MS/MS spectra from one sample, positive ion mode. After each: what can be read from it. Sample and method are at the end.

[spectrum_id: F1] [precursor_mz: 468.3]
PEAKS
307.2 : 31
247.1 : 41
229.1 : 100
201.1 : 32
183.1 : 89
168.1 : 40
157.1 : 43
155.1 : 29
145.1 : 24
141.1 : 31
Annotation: Tentative composition C24H38NO8+. (p = 0.82). RT 3.7 min.

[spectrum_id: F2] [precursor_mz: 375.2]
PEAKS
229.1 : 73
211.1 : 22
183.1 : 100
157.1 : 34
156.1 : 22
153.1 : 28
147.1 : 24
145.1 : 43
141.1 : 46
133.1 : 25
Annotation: C21H27O6+; most likely C21H26O6 as [M+H]+. No structure assigned. (p = 0.81). RT 3.8 min.
Chance of each structure for C21H26O6 [M+H]+: 0.37 C=C(C)C(=O)OC1CC(COC(C)=O)C2CC=C(C)C2C2OC(=O)C(=C)C12 | 0.05 C=C(C)C(=O)OC1C2C(=C)C(=O)OC2CC(C)=C2CCC(OC(C)=O)C21C | 0.58 other

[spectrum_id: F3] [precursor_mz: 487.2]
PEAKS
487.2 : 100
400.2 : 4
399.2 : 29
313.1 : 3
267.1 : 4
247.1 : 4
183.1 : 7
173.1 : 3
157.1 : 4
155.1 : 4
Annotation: Tentative composition C25H36NaO8+. (p = 0.84). RT 3.9 min.

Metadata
Mass spectrometer: Maxis II HD Bruker q-TOF
Preparation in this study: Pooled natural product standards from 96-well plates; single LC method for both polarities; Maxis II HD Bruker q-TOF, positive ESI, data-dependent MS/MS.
Sample metadata: run type: standard
Title: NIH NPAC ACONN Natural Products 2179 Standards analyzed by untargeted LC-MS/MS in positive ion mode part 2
